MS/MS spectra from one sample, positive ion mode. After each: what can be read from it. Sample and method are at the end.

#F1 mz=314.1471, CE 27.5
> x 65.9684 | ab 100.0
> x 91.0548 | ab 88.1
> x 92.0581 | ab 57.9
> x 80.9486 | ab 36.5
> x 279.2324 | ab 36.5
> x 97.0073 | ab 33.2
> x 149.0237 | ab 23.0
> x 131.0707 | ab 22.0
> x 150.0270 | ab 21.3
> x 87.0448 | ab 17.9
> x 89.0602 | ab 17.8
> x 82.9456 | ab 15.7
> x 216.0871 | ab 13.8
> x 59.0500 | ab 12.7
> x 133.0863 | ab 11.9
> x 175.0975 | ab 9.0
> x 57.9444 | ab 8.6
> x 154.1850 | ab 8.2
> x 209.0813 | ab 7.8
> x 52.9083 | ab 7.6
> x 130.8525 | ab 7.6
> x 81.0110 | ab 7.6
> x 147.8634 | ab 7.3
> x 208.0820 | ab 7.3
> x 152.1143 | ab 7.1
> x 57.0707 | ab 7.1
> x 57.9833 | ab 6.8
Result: Composition C19H21O4+; not identified further. What was isolated is the M+1 isotope of that ion. The spectrum may be mixed. Retention time: 70 s.

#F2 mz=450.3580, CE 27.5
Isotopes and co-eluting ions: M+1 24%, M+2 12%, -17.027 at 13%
> x 74.0972 | ab 100.0 | ion C4H12N+
> x 60.0817 | ab 88.1 | ion C3H10N+
> x 97.0073 | ab 35.5
> x 80.9486 | ab 29.8
> x 89.0603 | ab 16.8
> x 57.0706 | ab 15.1 | ion C4H9+
> x 283.2620 | ab 14.9
> x 128.9539 | ab 14.6
> x 71.0863 | ab 13.5 | ion C5H11+
> x 160.0836 | ab 11.2
Result: Best ion formula, uncertain: C27H48NO4+. Estimated probability 0.65. Retention time: 307 s.

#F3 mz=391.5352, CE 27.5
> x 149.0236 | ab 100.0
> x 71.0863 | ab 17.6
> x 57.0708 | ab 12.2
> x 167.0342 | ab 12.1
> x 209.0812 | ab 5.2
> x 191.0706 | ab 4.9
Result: Fragments with one fitting formula: 71.0863 C5H11+, 57.0708 C4H9+. Formula: undetermined. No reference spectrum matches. The spectrum may be mixed. Retention time: 335 s.

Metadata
Sample origin: Homo sapiens
Mass spectrometer: Thermo Q Exactive Orbitrap
Method: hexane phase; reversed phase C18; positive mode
Extract: hexane phase
Material: Adipocyte spheroids
Treatment: adipogenic differentiation cocktail
Time: day 12
Strain: TERT-hWA
Study: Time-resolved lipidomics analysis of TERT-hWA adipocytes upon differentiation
